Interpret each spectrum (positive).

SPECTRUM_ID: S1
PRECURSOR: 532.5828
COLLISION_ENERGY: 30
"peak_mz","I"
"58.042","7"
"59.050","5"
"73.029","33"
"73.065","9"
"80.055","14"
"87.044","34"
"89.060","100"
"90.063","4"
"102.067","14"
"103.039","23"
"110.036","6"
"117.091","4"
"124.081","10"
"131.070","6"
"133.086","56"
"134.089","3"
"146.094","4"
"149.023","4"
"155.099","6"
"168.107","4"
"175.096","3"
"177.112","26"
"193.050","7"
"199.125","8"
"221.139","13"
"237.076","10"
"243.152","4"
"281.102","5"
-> Low-mass fragments fit 133.086 C6H13O3+, 131.070 C6H11O3+, 103.039 C4H7O3+, 89.060 C4H9O2+, 87.044 C4H7O2+, 73.065 C4H9O+, 73.029 C3H5O2+. Possible markers: 133.086 (polyethylene glycol unit), 89.060 (polyethylene glycol unit). No confident formula. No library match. The spectrum may be mixed. Retention 10.5 min.

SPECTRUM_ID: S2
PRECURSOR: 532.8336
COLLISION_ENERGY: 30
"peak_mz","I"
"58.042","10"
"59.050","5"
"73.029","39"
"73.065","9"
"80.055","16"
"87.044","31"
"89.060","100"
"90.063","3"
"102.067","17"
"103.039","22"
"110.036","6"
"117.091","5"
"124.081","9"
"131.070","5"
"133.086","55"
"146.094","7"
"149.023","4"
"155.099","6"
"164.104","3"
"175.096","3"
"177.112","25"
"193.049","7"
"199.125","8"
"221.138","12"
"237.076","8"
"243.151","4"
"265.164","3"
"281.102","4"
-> Low-mass fragments fit 133.086 C6H13O3+, 131.070 C6H11O3+, 103.039 C4H7O3+, 89.060 C4H9O2+, 87.044 C4H7O2+, 73.065 C4H9O+, 73.029 C3H5O2+. Possible markers: 133.086 (polyethylene glycol unit), 89.060 (polyethylene glycol unit). No confident formula. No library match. The spectrum may be mixed. Retention 10.6 min.

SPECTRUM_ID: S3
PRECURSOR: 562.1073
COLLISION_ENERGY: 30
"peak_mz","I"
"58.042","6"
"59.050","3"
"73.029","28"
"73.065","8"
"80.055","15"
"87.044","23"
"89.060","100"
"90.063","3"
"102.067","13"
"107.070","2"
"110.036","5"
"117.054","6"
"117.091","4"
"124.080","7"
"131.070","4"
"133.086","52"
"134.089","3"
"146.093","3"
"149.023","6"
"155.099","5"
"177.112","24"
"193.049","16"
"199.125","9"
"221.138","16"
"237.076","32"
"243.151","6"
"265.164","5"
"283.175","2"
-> Low-mass fragments fit 133.086 C6H13O3+, 117.054 C5H9O3+, 89.060 C4H9O2+, 87.044 C4H7O2+, 73.065 C4H9O+, 73.029 C3H5O2+. Possible markers: 133.086 (polyethylene glycol unit), 89.060 (polyethylene glycol unit). No confident formula. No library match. The spectrum may be mixed. Retention 10.6 min.

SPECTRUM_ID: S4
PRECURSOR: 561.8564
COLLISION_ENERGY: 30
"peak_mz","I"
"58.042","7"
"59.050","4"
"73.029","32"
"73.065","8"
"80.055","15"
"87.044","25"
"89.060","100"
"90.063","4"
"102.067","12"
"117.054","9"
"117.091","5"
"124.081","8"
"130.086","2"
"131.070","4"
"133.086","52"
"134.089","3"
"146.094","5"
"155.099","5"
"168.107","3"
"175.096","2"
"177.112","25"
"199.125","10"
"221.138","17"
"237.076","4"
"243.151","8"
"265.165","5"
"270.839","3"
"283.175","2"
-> Reads as multiply charged ion. This ion alone may not settle the call. (p = 0.90) The spectrum may be mixed. Retention 10.6 min.

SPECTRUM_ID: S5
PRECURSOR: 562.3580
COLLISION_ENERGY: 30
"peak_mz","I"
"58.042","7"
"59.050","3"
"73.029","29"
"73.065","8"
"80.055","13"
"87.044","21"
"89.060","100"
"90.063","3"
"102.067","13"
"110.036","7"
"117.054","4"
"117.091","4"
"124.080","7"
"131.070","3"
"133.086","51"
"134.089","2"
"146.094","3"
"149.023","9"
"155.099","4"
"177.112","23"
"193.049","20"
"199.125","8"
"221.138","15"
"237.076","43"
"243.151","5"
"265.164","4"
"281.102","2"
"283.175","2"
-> Low-mass fragments fit 133.086 C6H13O3+, 89.060 C4H9O2+, 87.044 C4H7O2+, 73.065 C4H9O+, 73.029 C3H5O2+. Possible markers: 133.086 (polyethylene glycol unit), 89.060 (polyethylene glycol unit). No confident formula. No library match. The spectrum may be mixed. Retention 10.6 min.

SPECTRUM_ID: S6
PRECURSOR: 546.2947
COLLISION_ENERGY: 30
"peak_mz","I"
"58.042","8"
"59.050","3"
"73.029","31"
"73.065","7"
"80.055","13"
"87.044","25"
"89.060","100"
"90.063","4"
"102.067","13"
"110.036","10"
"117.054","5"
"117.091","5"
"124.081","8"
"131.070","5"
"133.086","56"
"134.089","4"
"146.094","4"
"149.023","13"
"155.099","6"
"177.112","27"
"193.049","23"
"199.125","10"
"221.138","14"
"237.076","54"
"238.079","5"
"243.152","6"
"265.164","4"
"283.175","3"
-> Low-mass fragments fit 133.086 C6H13O3+, 131.070 C6H11O3+, 117.054 C5H9O3+, 89.060 C4H9O2+, 87.044 C4H7O2+, 73.065 C4H9O+, 73.029 C3H5O2+. Possible markers: 133.086 (polyethylene glycol unit), 89.060 (polyethylene glycol unit). No confident formula. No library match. The spectrum may be mixed. Retention 10.6 min.

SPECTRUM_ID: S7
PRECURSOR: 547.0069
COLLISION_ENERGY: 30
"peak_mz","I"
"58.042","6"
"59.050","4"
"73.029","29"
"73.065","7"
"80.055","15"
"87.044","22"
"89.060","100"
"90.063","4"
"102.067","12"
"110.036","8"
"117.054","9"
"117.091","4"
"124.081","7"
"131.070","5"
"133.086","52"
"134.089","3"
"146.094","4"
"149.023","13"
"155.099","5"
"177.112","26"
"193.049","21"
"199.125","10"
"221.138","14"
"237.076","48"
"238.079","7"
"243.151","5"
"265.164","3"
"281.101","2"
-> Low-mass fragments fit 133.086 C6H13O3+, 117.054 C5H9O3+, 89.060 C4H9O2+, 87.044 C4H7O2+, 73.065 C4H9O+, 73.029 C3H5O2+. Possible markers: 133.086 (polyethylene glycol unit), 89.060 (polyethylene glycol unit). No confident formula. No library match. The spectrum may be mixed. Retention 10.6 min.

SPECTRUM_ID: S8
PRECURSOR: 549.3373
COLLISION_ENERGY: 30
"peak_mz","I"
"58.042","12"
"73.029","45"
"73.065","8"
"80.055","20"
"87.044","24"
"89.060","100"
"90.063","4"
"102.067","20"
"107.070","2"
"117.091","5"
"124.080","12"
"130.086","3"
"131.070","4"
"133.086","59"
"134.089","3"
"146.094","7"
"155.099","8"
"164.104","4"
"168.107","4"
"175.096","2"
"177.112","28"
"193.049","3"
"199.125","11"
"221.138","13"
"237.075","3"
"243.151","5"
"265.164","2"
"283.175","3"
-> Low-mass fragments fit 133.086 C6H13O3+, 89.060 C4H9O2+, 87.044 C4H7O2+, 73.065 C4H9O+, 73.029 C3H5O2+. Possible markers: 133.086 (polyethylene glycol unit), 89.060 (polyethylene glycol unit). No confident formula. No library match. The spectrum may be mixed. Retention 10.6 min.

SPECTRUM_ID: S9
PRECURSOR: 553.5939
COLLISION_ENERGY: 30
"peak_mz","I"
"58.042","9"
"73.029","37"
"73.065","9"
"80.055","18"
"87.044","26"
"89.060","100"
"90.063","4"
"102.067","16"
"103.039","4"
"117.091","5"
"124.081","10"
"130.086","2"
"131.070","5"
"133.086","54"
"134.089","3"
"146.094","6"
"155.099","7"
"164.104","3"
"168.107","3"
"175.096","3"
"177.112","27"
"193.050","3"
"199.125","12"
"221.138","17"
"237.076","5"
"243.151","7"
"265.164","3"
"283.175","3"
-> Low-mass fragments fit 133.086 C6H13O3+, 89.060 C4H9O2+, 87.044 C4H7O2+, 73.065 C4H9O+, 73.029 C3H5O2+. Possible markers: 133.086 (polyethylene glycol unit), 89.060 (polyethylene glycol unit). No confident formula. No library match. The spectrum may be mixed. Retention 10.6 min.

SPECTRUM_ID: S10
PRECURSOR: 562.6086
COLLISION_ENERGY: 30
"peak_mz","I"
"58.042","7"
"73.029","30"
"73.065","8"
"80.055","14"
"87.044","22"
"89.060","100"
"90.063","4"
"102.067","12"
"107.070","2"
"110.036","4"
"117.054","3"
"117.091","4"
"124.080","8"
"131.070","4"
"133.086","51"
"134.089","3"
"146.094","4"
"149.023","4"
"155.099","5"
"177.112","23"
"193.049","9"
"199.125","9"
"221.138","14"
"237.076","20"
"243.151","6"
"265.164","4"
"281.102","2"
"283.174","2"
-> Low-mass fragments fit 133.086 C6H13O3+, 89.060 C4H9O2+, 87.044 C4H7O2+, 73.065 C4H9O+, 73.029 C3H5O2+. Possible markers: 133.086 (polyethylene glycol unit), 89.060 (polyethylene glycol unit). No confident formula. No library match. The spectrum may be mixed. Retention 10.6 min.

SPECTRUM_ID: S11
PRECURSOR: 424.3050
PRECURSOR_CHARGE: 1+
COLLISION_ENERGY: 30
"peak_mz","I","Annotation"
"81.070","5","C6H9+"
"89.060","7",""
"95.086","5","C7H11+"
"105.070","5","C8H9+"
"107.086","6","C8H11+"
"109.101","5","C8H13+"
"133.101","6","C10H13+"
"145.101","6","C11H13+"
"147.117","7","C11H15+"
"159.117","7","C12H15+"
"161.132","6","C12H17+"
"173.133","6","C13H17+"
"197.132","11","C15H17+"
"199.148","7","C15H19+"
"213.164","21","C16H21+"
"243.137","14",""
"307.241","38","C23H31+"
"308.245","5",""
"317.226","5",""
"325.253","21","C23H33O+ loss of CH9NO4"
"335.237","17","C24H31O+ loss of H11NO4"
"353.247","79","C24H33O2+ loss of H9NO3"
"354.248","7",""
"371.258","38","C24H35O3+ loss of 2 H2O + NH3"
"389.268","100","C24H37O4+ loss of H2O + NH3"
"390.272","11",""
"407.279","86","C24H39O5+ loss of NH3"
"408.283","7",""
-> [M+NH4]+ of C24H38O5; best candidate, uncertain: 3-alpha-7-beta-12-keto, CC(CCC(=O)O)C1CCC2C3C(O)CC4CC(O)CCC4(C)C3CC(=O)C12C. (p = 0.62). Retention 10.6 min.
Candidates for C24H38O5 [M+NH4]+, with the chance of each: 3-alpha-7-beta-12-keto, CC(CCC(=O)O)C1CCC2C3C(O)CC4CC(O)CCC4(C)C3CC(=O)C12C (62%); other (38%)

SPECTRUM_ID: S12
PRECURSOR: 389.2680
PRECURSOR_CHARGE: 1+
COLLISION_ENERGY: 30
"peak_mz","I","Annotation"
"81.070","12","C6H9+"
"93.070","9","C7H9+"
"95.085","14","C7H11+"
"105.070","11","C8H9+"
"107.085","12","C8H11+"
"109.101","10","C8H13+"
"133.101","10","C10H13+"
"143.085","9","C11H11+"
"145.101","18","C11H13+"
"147.117","15","C11H15+"
"157.101","10","C12H13+"
"159.117","14","C12H15+"
"161.132","11","C12H17+"
"185.132","9","C14H17+"
"197.132","27","C15H17+"
"199.148","13","C15H19+"
"211.148","12","C16H19+"
"213.164","11","C16H21+"
"225.163","9","C17H21+"
"243.138","24","C16H19O2+"
"307.242","52","C23H31+ loss of CH6O4"
"317.226","9","C24H29+ loss of H8O4"
"325.252","29","C23H33O+ loss of CH2O2 + H2O"
"335.237","28","C24H31O+ loss of 3 H2O"
"353.247","100","C24H33O2+ loss of 2 H2O"
"354.251","9",""
"371.258","31","C24H35O3+ loss of H2O"
"389.268","20","C24H37O4+ (precursor)"
-> Composition C24H37O4+; not identified further. Likely class: Steroids and steroid derivatives. A better scan would help confirm this. (p = 0.98). Retention 10.6 min.

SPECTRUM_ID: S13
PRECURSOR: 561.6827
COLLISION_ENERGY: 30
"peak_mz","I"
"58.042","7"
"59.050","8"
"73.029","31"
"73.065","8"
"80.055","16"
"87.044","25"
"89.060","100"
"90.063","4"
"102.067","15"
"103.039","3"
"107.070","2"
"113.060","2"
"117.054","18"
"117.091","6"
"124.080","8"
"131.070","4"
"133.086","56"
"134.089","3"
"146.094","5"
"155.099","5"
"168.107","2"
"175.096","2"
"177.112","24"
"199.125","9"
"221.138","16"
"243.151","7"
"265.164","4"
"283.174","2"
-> Low-mass fragments fit 133.086 C6H13O3+, 117.091 C6H13O2+, 117.054 C5H9O3+, 89.060 C4H9O2+, 87.044 C4H7O2+, 73.065 C4H9O+, 73.029 C3H5O2+, 59.050 C3H7O+. Possible markers: 133.086 (polyethylene glycol unit), 89.060 (polyethylene glycol unit). No confident formula. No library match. The spectrum may be mixed. Retention 10.6 min.

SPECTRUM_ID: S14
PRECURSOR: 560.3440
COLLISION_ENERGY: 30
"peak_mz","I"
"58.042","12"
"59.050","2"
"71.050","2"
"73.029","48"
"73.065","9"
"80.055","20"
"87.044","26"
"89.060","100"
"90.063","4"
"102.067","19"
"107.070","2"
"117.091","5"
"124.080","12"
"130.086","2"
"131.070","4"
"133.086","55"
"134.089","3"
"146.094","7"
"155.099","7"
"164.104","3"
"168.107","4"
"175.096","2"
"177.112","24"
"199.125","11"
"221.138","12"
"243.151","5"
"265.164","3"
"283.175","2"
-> Low-mass fragments fit 133.086 C6H13O3+, 89.060 C4H9O2+, 87.044 C4H7O2+, 73.065 C4H9O+, 73.029 C3H5O2+. Possible markers: 133.086 (polyethylene glycol unit), 89.060 (polyethylene glycol unit). Ranked ion formulas (unconfirmed): C27H51N3O7P+ 0.10. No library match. The spectrum may be mixed. Retention 10.6 min.

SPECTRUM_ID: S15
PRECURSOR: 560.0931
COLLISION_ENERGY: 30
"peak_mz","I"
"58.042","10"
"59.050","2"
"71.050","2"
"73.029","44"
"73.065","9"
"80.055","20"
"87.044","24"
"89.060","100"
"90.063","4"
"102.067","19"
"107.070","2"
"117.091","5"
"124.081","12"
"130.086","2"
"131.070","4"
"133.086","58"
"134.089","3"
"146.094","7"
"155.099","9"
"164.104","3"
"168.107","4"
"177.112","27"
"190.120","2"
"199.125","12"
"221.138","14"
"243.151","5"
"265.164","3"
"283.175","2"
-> Low-mass fragments fit 133.086 C6H13O3+, 89.060 C4H9O2+, 87.044 C4H7O2+, 73.065 C4H9O+, 73.029 C3H5O2+. Possible markers: 133.086 (polyethylene glycol unit), 89.060 (polyethylene glycol unit). No confident formula. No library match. The spectrum may be mixed. Retention 10.6 min.

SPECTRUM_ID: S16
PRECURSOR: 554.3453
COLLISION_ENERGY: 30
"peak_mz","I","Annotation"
"58.042","7",""
"59.050","4","C3H7O+"
"73.029","31","C3H5O2+"
"73.065","8","C4H9O+"
"80.055","15",""
"87.044","39","C4H7O2+"
"89.060","100","C4H9O2+"
"90.063","4",""
"102.067","13",""
"103.039","27","C4H7O3+"
"110.036","4",""
"113.060","3",""
"117.091","6","C6H13O2+"
"124.081","7",""
"131.070","7","C6H11O3+"
"133.086","54","C6H13O3+"
"134.089","3",""
"146.094","5",""
"149.023","4",""
"155.099","5",""
"175.096","3",""
"177.112","24","C8H17O4+"
"193.049","5","C10H9O4+"
"199.125","9",""
"221.138","16","C10H21O5+"
"237.076","7","C12H13O5+"
"243.152","4",""
"265.164","4",""
-> Best ion formula, uncertain: C26H53NO9P+. The call may need more than this one scan. (p = 0.53) The spectrum may be mixed. Retention 10.6 min.

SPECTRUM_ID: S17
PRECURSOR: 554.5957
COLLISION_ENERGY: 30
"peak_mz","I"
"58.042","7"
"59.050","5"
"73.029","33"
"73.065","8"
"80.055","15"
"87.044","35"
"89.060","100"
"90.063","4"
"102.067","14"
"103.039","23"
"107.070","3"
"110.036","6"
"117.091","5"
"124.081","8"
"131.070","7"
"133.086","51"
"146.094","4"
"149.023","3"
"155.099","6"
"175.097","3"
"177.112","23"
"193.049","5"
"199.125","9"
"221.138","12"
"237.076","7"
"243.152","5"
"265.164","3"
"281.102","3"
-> Low-mass fragments fit 133.086 C6H13O3+, 131.070 C6H11O3+, 117.091 C6H13O2+, 103.039 C4H7O3+, 89.060 C4H9O2+, 87.044 C4H7O2+, 73.065 C4H9O+, 73.029 C3H5O2+. Possible markers: 133.086 (polyethylene glycol unit), 89.060 (polyethylene glycol unit). No confident formula. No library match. The spectrum may be mixed. Retention 10.6 min.

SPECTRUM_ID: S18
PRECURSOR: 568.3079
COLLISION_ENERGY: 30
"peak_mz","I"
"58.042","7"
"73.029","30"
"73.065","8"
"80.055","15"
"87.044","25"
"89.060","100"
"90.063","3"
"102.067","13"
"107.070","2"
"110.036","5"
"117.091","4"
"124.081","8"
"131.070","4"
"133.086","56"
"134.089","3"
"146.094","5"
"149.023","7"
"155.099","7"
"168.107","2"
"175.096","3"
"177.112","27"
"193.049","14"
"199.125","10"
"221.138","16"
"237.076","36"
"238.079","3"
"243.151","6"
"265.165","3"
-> Low-mass fragments fit 133.086 C6H13O3+, 89.060 C4H9O2+, 87.044 C4H7O2+, 73.065 C4H9O+, 73.029 C3H5O2+. Possible markers: 133.086 (polyethylene glycol unit), 89.060 (polyethylene glycol unit). No confident formula. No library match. The spectrum may be mixed. Retention 10.6 min.

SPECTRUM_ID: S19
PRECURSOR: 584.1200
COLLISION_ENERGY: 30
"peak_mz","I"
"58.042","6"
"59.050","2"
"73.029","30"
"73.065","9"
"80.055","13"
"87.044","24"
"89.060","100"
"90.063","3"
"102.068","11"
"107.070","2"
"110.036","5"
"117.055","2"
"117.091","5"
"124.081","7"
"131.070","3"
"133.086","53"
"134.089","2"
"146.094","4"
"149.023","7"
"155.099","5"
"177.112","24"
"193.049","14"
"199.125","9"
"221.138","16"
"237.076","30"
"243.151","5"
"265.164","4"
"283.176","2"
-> Low-mass fragments fit 133.086 C6H13O3+, 89.060 C4H9O2+, 87.044 C4H7O2+, 73.065 C4H9O+, 73.029 C3H5O2+. Possible markers: 133.086 (polyethylene glycol unit), 89.060 (polyethylene glycol unit). No confident formula. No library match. The spectrum may be mixed. Retention 10.6 min.

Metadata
Instrument: Thermo Scientific Q Exactive Plus
